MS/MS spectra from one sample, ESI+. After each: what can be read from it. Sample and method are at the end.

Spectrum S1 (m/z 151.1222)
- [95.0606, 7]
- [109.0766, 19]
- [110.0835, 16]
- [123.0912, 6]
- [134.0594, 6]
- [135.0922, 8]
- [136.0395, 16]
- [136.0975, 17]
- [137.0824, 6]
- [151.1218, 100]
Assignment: Best ion formula, uncertain: C9H15N2+. A better scan would help confirm this. It comes off at 47 s.

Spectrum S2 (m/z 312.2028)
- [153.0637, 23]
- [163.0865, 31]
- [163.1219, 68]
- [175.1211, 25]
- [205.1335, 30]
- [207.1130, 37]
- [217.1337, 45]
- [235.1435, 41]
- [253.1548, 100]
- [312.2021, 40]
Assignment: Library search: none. Formula candidates: C14H26N5O3+ (score 0.86, explains 88%). The first would be C14H25N5O3 as [M+H]+. Under C14H26N5O3+: fragment formulas: 253.1548 C13H21N2O3+, 235.1435 C13H19N2O2+, 217.1337 C13H17N2O+, 207.1130 C11H15N2O2+, 205.1335 C12H17N2O+, 175.1211 C11H15N2+, 163.1219 C10H15N2+, 163.0865 C9H11N2O+. It comes off at 50 s.

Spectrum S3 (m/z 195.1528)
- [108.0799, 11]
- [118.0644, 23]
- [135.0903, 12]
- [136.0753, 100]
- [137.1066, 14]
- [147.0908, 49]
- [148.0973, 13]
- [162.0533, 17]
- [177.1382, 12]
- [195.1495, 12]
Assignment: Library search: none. No formula scored well. It comes off at 56 s.

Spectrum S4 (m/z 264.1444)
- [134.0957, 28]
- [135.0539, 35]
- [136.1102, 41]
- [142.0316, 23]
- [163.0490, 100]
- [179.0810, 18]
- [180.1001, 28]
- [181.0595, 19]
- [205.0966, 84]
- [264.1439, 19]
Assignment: Best ion formula, uncertain: C12H18N5O2+. It comes off at 56 s.
Peak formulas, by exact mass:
  264.1439 = C12H18N5O2+ precursor
  205.0966 = C11H13N2O2+
  181.0595 = C6H7N5O2+•
  180.1001 = C10H14NO2+
  179.0810 = C9H11N2O2+
  163.0490 = C8H7N2O2+
  136.1102 = C9H14N+
  135.0539 = C7H7N2O+
  134.0957 = C9H12N+

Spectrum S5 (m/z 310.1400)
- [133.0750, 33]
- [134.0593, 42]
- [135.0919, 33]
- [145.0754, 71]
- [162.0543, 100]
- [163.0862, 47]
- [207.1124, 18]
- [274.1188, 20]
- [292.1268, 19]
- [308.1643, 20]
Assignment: Best ion formula, uncertain: C14H20N3O5+. It comes off at 62 s.
Peak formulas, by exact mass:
  292.1268 = C14H18N3O4+
  274.1188 = C14H16N3O3+
  207.1124 = C11H15N2O2+
  163.0862 = C9H11N2O+
  162.0543 = C9H8NO2+
  145.0754 = C9H9N2+
  135.0919 = C8H11N2+
  134.0593 = C8H8NO+
  133.0750 = C8H9N2+

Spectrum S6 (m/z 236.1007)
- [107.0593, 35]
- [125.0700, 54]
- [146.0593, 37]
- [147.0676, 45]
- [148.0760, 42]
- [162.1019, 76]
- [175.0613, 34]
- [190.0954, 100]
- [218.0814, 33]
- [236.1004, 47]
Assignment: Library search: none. No formula scored well. Neutral losses: CH2O2 to 190.0954. Fragments with one fitting formula: 107.0593 C6H7N2+. It comes off at 64 s.

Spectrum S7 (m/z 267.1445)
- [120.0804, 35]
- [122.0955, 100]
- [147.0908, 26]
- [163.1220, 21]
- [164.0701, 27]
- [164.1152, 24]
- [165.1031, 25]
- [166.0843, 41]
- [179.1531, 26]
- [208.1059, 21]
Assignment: Ion C12H19N4O3+, likely [M+H]+ of C12H18N4O3; structure open. It comes off at 67 s.
Peak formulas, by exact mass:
  208.1059 = C10H14N3O2+
  179.1531 = C11H19N2+
  164.0701 = C9H10NO2+
  163.1220 = C10H15N2+
  122.0955 = C8H12N+
  120.0804 = C8H10N+

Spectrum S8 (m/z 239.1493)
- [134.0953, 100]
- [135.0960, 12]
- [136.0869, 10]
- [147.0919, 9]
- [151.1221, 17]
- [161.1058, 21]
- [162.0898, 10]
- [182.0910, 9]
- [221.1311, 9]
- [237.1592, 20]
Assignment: Best ion formula, uncertain: C11H19N4O2+. This spectrum alone may not be enough to confirm it. It comes off at 71 s.
Peak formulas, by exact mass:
  182.0910 = C8H12N3O2+
  162.0898 = C10H12NO+
  161.1058 = C10H13N2+
  151.1221 = C9H15N2+
  136.0869 = C7H10N3+
  134.0953 = C9H12N+

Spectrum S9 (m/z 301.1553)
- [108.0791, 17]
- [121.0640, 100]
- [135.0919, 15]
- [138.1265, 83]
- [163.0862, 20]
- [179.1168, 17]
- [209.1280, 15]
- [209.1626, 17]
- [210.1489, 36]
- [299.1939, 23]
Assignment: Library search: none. Formula candidates: C17H21N2O3+ (score 0.48, explains 79%). Fragments with one fitting formula: 138.1265 C9H16N+. It comes off at 74 s.

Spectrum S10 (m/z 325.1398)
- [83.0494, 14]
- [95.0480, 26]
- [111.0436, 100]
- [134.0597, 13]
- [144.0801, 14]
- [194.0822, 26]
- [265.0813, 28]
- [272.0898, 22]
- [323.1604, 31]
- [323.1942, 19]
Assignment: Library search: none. No formula scored well. Fragments with one fitting formula: 144.0801 C10H10N+, 83.0494 C5H7O+. It comes off at 78 s.

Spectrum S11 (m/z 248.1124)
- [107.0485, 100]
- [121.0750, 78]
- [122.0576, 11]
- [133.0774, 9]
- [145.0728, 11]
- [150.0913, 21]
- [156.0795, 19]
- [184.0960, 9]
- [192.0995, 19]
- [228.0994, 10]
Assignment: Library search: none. No formula scored well. Fragments with one fitting formula: 121.0750 C7H9N2+. It comes off at 84 s.

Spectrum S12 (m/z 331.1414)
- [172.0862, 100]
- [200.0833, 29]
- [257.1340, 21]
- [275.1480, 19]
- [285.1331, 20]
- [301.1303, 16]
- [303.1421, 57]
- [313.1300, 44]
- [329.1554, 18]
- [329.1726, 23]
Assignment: Best ion formula, uncertain: C16H19N4O4+. A better scan would help confirm this. It comes off at 86 s.
Peak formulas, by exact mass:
  313.1300 = C16H17N4O3+
  303.1421 = C15H19N4O3+
  285.1331 = C15H17N4O2+
  275.1480 = C14H19N4O2+
  200.0833 = C13H12O2+•
  172.0862 = C10H10N3+

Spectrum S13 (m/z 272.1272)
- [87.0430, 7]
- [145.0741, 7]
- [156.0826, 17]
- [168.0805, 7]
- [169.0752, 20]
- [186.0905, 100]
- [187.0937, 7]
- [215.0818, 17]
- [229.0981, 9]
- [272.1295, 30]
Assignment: Best ion formula, uncertain: C16H18NO3+. It comes off at 89 s.
Peak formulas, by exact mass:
  272.1295 = C16H18NO3+ precursor
  186.0905 = C12H12NO+
  168.0805 = C12H10N+
  87.0430 = C4H7O2+

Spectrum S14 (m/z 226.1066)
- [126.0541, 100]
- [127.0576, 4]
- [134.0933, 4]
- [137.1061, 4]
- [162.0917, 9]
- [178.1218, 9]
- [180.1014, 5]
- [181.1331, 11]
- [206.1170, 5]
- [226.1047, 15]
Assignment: Best ion formula, uncertain: C11H16NO4+. It comes off at 92 s.
Peak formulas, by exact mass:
  226.1047 = C11H16NO4+ precursor
  180.1014 = C10H14NO2+
  162.0917 = C10H12NO+
  126.0541 = C6H8NO2+

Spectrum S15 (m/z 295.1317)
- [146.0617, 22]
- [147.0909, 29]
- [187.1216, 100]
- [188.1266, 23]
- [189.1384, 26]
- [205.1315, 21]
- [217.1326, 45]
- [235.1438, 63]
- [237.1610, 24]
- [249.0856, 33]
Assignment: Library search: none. No formula scored well. It comes off at 98 s.

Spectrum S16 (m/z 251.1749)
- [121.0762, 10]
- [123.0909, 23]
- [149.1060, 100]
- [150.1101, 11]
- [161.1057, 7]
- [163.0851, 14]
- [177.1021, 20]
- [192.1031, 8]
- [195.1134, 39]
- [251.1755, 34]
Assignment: Ion C14H23N2O2+, likely [M+H]+ of C14H22N2O2; structure open. It comes off at 103 s.
Peak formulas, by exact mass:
  251.1755 = C14H23N2O2+ precursor
  177.1021 = C10H13N2O+
  163.0851 = C9H11N2O+
  161.1057 = C10H13N2+
  149.1060 = C9H13N2+
  123.0909 = C7H11N2+
  121.0762 = C7H9N2+
Ranked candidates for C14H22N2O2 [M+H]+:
  0.13 4-[6-(dimethylamino)-3-pyridinyl]-2,2-dimethyloxan-4-ol, CN(C)c1ccc(C2(O)CCOC(C)(C)C2)cn1
  0.87 other

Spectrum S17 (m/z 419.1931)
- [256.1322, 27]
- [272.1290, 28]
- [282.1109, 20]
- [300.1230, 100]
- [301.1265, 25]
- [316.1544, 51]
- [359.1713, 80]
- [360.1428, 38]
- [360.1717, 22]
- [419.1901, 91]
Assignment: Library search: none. Formula candidates: C20H27N4O6+ (score 0.49, explains 84%). Neutral losses: C2H4O2 to 359.1713. It comes off at 110 s.

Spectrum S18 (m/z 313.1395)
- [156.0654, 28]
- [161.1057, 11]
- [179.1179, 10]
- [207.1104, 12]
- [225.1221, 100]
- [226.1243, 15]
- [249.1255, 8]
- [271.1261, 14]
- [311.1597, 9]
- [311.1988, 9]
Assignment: Ion C14H21N2O6+, likely [M+H]+ of C14H20N2O6; structure open. A better scan would help confirm this. It comes off at 120 s.
Peak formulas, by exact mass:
  271.1261 = C12H19N2O5+
  225.1221 = C11H17N2O3+
  207.1104 = C11H15N2O2+
  179.1179 = C10H15N2O+
  161.1057 = C10H13N2+
  156.0654 = C7H10NO3+

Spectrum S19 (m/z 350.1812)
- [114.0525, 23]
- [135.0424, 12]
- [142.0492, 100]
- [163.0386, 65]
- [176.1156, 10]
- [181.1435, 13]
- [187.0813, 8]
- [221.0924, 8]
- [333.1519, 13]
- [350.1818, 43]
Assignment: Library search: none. No formula scored well. Neutral losses: NH3 to 333.1519. Fragments with one fitting formula: 142.0492 C6H8NO3+. It comes off at 122 s.

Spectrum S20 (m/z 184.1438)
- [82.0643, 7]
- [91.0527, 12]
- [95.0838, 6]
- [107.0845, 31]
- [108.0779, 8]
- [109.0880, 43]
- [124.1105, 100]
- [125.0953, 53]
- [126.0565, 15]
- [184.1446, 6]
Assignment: Best ion formula, uncertain: C9H18N3O+. It comes off at 130 s.
Peak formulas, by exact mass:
  184.1446 = C9H18N3O+ precursor
  125.0953 = C8H13O+
  124.1105 = C8H14N+
  107.0845 = C8H11+
  91.0527 = C7H7+
  82.0643 = C5H8N+

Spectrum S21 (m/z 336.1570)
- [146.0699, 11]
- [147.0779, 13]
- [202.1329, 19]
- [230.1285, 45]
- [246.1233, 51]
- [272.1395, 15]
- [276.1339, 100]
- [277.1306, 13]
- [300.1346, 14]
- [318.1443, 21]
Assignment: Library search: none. Formula candidates: C16H22N3O5+ (score 0.27, explains 97%); C19H23NNaO3+ (score 0.10, explains 89%). Neutral losses: H2O to 318.1443, 2 H2O to 300.1346, C2H4O2 to 276.1339, CH2O2 + H2O to 272.1395. Fragments with one fitting formula: 146.0699 C8H8N3+. It comes off at 136 s.

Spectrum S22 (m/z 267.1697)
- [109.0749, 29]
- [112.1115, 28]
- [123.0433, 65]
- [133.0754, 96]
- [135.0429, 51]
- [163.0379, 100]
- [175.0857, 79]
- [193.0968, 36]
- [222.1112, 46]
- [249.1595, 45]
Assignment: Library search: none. Formula candidates: C14H23N2O3+ (score 0.87, explains 77%). Under C14H23N2O3+: fragments: 249.1595 C14H21N2O2+, 222.1112 C12H16NO3+, 193.0968 C10H13N2O2+, 135.0429 C8H7O2+, 133.0754 C8H9N2+, 123.0433 C7H7O2+, 112.1115 C7H14N+, 109.0749 C6H9N2+. Neutral losses: C2H7N to 222.1112. It comes off at 138 s.

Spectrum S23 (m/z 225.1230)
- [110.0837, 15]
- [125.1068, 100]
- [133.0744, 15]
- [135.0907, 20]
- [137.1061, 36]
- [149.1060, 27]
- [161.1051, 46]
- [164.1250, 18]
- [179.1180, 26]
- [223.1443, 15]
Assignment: Ion C11H17N2O3+, likely [M+H]+ of C11H16N2O3; structure open. It comes off at 143 s.
Peak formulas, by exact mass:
  179.1180 = C10H15N2O+
  149.1060 = C9H13N2+
  137.1061 = C8H13N2+
  135.0907 = C8H11N2+
  133.0744 = C8H9N2+
  125.1068 = C7H13N2+

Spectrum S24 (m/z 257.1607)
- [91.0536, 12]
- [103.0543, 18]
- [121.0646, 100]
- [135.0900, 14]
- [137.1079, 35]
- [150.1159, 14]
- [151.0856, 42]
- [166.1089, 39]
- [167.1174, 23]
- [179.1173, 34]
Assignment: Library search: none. Formula candidates: C11H21N4O3+ (score 0.16, explains 75%). Fragments with one fitting formula: 103.0543 C8H7+, 91.0536 C7H7+. It comes off at 150 s.

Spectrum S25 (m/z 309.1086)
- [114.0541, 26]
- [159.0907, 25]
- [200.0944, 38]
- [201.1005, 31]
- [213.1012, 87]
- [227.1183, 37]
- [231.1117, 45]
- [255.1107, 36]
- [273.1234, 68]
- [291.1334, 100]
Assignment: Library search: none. No formula scored well. Fragments with one fitting formula: 159.0907 C10H11N2+, 114.0541 C5H8NO2+. Possible markers: 159.0907 (tryptophan immonium). It comes off at 150 s.

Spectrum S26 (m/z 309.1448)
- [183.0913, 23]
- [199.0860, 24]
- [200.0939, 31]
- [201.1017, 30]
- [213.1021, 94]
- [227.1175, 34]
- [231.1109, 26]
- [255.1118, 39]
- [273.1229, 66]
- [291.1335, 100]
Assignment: Ion C15H21N2O5+, likely [M+H]+ of C15H20N2O5; structure open. A better scan would help confirm this. It comes off at 150 s.
Peak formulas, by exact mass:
  291.1335 = C15H19N2O4+
  273.1229 = C15H17N2O3+
  255.1118 = C15H15N2O2+
  231.1109 = C13H15N2O2+
  227.1175 = C14H15N2O+
  213.1021 = C13H13N2O+
  201.1017 = C12H13N2O+
  200.0939 = C12H12N2O+•
  199.0860 = C12H11N2O+
  183.0913 = C12H11N2+

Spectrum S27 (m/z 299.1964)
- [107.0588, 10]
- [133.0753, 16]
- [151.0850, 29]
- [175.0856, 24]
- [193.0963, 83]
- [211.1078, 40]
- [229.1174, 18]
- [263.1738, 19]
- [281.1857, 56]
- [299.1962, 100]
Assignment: Best ion formula, uncertain: C15H27N2O4+. It comes off at 152 s.
Peak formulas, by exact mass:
  299.1962 = C15H27N2O4+ precursor
  281.1857 = C15H25N2O3+
  263.1738 = C15H23N2O2+
  229.1174 = C10H17N2O4+
  211.1078 = C10H15N2O3+
  151.0850 = C8H11N2O+
  133.0753 = C8H9N2+
  107.0588 = C6H7N2+

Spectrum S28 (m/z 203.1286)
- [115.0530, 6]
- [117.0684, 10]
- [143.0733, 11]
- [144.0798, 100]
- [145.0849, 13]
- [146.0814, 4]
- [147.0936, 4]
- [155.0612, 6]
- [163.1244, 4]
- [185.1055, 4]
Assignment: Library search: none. Formula candidates: C11H15N4+ (score 0.74, explains 54%). The first would be C11H14N4 as [M+H]+. Under C11H15N4+: peaks explained: 144.0798 C10H10N+, 117.0684 C9H9+, 115.0530 C9H7+. It comes off at 153 s.

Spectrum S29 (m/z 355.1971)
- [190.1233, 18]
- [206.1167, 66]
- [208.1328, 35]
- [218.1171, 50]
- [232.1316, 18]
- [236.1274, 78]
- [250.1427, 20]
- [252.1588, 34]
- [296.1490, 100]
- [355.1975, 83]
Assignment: Reads as calcium adduct ion (CaC16H33N3OS+). It comes off at 160 s.

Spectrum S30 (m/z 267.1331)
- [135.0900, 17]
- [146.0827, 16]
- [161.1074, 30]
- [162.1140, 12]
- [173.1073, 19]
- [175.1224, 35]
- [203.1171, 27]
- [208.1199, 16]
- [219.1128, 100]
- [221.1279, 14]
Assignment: Ion C13H19N2O4+, likely [M+H]+ of C13H18N2O4; structure open. It comes off at 161 s.
Peak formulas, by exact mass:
  221.1279 = C12H17N2O2+
  219.1128 = C12H15N2O2+
  208.1199 = C11H16N2O2+•
  203.1171 = C12H15N2O+
  175.1224 = C11H15N2+
  173.1073 = C11H13N2+
  162.1140 = C10H14N2+•
  161.1074 = C10H13N2+
  146.0827 = C9H10N2+•
  135.0900 = C8H11N2+

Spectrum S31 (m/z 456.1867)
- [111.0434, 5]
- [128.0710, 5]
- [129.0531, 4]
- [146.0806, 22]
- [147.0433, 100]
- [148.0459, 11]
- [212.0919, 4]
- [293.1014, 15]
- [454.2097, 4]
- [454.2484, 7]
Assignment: Ion C21H30NO10+, likely [M+H]+ of C21H29NO10; structure open. It comes off at 164 s.
Peak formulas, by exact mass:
  293.1014 = C15H17O6+
  147.0433 = C9H7O2+
  146.0806 = C6H12NO3+
  128.0710 = C6H10NO2+
  111.0434 = C6H7O2+

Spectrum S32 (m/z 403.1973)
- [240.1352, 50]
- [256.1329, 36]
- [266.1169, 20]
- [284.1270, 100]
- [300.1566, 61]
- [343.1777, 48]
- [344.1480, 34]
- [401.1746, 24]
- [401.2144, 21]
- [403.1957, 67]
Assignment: Best ion formula, uncertain: C20H27N4O5+. It comes off at 181 s.
Peak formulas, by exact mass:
  403.1957 = C20H27N4O5+ precursor
  344.1480 = C19H22NO5+
  300.1566 = C18H22NO3+
  284.1270 = C17H18NO3+
  266.1169 = C17H16NO2+
  256.1329 = C16H18NO2+

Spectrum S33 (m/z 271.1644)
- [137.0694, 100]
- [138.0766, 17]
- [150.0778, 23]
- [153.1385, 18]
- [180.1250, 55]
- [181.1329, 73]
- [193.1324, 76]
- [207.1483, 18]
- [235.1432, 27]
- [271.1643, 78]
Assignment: Best ion formula, uncertain: C13H23N2O4+. This ion alone may not settle the call. It comes off at 181 s.
Peak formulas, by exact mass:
  235.1432 = C13H19N2O2+
  207.1483 = C12H19N2O+
  193.1324 = C11H17N2O+
  181.1329 = C10H17N2O+
  180.1250 = C10H16N2O+•
  153.1385 = C9H17N2+
  150.0778 = C8H10N2O+•
  137.0694 = C7H9N2O+

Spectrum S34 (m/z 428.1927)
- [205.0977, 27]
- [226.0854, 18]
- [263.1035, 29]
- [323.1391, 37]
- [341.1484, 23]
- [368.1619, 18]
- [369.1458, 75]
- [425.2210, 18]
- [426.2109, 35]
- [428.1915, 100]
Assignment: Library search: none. No formula scored well. It comes off at 182 s.

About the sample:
Organism: Solanum tuberosum
Instrument: maXis
Preparation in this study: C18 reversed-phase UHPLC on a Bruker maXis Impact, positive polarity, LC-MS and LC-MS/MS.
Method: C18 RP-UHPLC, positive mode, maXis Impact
Project: Food potato 2018
